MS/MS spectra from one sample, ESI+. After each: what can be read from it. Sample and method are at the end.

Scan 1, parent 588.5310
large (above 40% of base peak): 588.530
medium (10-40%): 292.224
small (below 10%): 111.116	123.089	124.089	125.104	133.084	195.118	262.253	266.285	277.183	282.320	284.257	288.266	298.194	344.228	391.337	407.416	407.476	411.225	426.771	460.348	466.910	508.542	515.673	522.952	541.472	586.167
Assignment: Composition C36H71NNaO3+; not identified further. This ion alone may not settle the call. Elutes at 726 s.

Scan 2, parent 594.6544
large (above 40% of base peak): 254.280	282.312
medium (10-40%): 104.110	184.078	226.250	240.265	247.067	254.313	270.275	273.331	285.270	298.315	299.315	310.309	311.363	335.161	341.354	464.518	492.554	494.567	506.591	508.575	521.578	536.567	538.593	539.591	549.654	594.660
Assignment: Tentative composition C40H84NO+. Some main peaks are unassigned, so the spectrum may be mixed. Elutes at 709 s.

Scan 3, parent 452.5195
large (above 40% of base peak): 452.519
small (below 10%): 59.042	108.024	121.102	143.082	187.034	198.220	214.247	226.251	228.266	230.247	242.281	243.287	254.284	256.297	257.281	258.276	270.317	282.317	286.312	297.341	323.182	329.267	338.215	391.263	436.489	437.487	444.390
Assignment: Tentative composition C31H66N+. This scan alone may not settle the call. Elutes at 681 s.

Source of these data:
Source given for the study: Pseudomonas aeruginosa group
MS platform: maXis
Sample: health: cystic fibrosis; material: sputum (uncultured)
Dataset: WinCF pH Experiments
